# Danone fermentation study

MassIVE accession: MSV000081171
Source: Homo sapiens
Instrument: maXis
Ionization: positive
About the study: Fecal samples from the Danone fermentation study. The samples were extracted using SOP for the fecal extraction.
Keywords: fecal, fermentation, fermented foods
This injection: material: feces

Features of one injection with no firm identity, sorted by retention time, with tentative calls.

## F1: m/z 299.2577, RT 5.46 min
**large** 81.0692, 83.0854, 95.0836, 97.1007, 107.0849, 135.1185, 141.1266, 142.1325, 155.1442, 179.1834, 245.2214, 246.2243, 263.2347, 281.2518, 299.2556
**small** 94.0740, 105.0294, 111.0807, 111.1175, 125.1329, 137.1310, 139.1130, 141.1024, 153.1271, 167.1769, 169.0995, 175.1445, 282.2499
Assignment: Ion formula C18H35O3+; adduct and structure open.

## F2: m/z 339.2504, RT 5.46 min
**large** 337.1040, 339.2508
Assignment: Ion formula probably C18H36NaO4+. Some main peaks are unassigned, so the spectrum may be mixed.

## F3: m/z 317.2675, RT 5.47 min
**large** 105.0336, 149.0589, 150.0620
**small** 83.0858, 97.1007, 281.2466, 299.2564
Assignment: C18H37O4+; most likely C18H36O4 as [M+H]+. No structure assigned.

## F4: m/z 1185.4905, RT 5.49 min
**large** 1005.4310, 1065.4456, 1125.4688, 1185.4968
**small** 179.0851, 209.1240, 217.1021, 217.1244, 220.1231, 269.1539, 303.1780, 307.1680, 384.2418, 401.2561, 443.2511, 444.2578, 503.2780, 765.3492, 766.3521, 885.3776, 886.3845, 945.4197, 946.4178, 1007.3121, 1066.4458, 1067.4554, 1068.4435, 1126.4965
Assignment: Precursor loses C2H4O2 to 1125.4688, C6H12O6 to 1005.4310. No formula scored well. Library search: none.

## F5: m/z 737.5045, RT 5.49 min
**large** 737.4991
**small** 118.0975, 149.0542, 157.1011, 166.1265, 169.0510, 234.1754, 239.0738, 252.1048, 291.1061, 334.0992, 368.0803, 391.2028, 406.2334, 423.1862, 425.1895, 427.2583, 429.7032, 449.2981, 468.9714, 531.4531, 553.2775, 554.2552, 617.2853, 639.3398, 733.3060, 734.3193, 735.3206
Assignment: Ion formula probably C36H74NaO13+. Another ion of the same compound would help confirm this.

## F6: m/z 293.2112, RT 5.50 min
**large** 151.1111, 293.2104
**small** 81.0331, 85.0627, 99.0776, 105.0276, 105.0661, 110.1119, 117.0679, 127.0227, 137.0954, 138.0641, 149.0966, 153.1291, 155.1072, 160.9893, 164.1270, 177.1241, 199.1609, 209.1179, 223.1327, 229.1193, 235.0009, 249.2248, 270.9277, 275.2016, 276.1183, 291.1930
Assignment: Ion formula C18H29O3+; adduct and structure open.

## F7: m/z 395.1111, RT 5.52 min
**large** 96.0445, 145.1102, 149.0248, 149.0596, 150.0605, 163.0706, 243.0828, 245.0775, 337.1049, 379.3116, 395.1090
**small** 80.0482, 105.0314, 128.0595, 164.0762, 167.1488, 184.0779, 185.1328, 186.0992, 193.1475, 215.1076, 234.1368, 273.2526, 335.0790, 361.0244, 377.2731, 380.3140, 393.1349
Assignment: Ion formula probably C20H20NaO7+. This scan alone may not settle the call. Confidence 0.78.
Peak assignments: 395.1090: C20H20NaO7+ precursor | 245.0775: C12H14NaO4+ (C8H6O3 lost) | 215.1076: C14H15O2+ (C6H5NaO5 lost) | 185.1328: C14H17+ | 149.0596: C9H9O2+ | 105.0314: C5H6NaO+

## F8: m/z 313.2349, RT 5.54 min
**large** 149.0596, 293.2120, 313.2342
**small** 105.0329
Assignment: Ion formula C16H34NaO4+; adduct and structure open. Another ion of the same compound would help confirm this.

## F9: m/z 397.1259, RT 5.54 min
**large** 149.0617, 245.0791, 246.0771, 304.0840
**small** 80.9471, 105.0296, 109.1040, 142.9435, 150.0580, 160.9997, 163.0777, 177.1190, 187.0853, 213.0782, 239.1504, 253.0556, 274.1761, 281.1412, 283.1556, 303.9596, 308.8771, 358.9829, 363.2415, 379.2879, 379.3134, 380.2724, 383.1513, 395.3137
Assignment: Ion formula probably C20H22NaO7+. Confidence 0.80.

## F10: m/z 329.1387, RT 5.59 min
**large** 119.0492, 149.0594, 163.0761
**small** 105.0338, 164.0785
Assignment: C19H21O5+; most likely C19H20O5 as [M+H]+. No structure assigned. This scan alone may not settle the call. Confidence 0.74.
Peak assignments: 163.0761: C10H11O2+ (C9H10O3 lost) | 149.0594: C9H9O2+ (C10H12O3 lost) | 119.0492: C8H7O+ | 105.0338: C7H5O+

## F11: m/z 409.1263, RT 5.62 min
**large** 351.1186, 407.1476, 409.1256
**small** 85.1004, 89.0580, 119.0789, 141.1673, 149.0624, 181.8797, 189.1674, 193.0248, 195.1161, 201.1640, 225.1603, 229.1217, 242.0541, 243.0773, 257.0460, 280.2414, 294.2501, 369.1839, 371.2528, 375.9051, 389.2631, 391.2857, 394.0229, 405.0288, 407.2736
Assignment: Ion formula probably C21H22NaO7+.

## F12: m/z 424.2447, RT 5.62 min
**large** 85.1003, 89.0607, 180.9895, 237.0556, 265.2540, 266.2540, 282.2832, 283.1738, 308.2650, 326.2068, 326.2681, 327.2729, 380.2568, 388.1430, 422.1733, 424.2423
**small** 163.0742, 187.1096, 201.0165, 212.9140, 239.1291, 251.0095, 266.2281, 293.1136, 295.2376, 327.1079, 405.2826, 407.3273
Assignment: Ion formula probably C19H39NO7P+. This scan alone may not settle the call.

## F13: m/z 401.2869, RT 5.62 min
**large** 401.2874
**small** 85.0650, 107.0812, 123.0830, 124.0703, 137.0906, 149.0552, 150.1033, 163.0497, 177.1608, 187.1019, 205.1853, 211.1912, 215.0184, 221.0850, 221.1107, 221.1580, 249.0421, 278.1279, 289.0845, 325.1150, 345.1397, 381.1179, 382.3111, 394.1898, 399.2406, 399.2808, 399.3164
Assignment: Ion formula probably C20H42NaO6+. Another ion of the same compound would help confirm this.

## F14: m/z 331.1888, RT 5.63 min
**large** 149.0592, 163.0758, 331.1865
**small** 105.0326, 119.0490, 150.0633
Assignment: [M+Na]+ of C18H28O4; best candidate, uncertain: 2-(2-heptoxyethoxy)ethyl benzoate, CCCCCCCOCCOCCOC(=O)c1ccccc1. Confidence 0.57.
Ranked candidates for C18H28O4 [M+Na]+: 2-(2-heptoxyethoxy)ethyl benzoate, CCCCCCCOCCOCCOC(=O)c1ccccc1: 0.57 | something else: 0.43
Peak assignments: 331.1865: C18H28NaO4+ precursor | 163.0758: C10H11O2+ (C8H17NaO2 lost) | 149.0592: C9H9O2+ (C9H19NaO2 lost) | 119.0490: C8H7O+ | 105.0326: C7H5O+

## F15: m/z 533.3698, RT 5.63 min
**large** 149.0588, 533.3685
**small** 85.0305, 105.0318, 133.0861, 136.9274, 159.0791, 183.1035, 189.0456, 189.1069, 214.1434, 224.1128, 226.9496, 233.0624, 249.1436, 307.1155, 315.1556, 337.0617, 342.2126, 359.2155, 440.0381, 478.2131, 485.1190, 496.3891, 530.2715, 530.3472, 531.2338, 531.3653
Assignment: Small ions: 133.0861 C6H13O3+. Often a marker: 133.0861 (polyethylene glycol unit); isomers are possible. No formula scored well. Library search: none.

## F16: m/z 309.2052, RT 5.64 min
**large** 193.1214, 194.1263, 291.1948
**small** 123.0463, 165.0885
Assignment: Ion formula C18H29O4+; adduct and structure open. This scan alone may not settle the call. Confidence 0.94.
Peak assignments: 291.1948: C18H27O3+ (H2O lost) | 193.1214: C12H17O2+ (C6H12O2 lost)

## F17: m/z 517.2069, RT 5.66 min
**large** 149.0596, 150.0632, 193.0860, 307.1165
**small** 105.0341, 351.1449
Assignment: C27H33O10+; most likely C27H32O10 as [M+H]+. No structure assigned. Likely class: Benzene and substituted derivatives. Confidence 0.70.
Ranked candidates for C27H32O10 [M+H]+: O=C(CCCC(=O)OCCOCCOC(=O)c1ccccc1)OCCOCCOC(=O)c1ccccc1 (in silico): 0.15 | CC(C)(C(=O)OCCOCCOC(=O)c1ccccc1)C(=O)OCCOCCOC(=O)c1ccccc1 (in silico): 0.03 | something else: 0.82
Peak assignments: 351.1449: C18H23O7+ (C9H10O3 lost) | 307.1165: C16H19O6+ | 193.0860: C11H13O3+ | 149.0596: C9H9O2+ | 105.0341: C7H5O+

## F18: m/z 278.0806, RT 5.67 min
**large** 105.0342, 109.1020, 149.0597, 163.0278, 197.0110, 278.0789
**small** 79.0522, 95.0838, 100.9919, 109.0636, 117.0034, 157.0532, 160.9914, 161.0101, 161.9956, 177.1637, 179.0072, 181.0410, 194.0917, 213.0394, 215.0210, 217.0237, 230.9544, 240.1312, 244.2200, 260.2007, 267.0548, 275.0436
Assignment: Small ions: 109.1020 C8H13+. No formula scored well. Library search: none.

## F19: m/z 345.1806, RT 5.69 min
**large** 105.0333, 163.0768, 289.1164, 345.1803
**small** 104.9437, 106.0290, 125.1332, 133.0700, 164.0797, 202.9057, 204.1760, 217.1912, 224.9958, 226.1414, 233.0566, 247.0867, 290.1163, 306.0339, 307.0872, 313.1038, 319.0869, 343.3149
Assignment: Ion formula C19H25N2O4+; adduct and structure open. This scan alone may not settle the call.
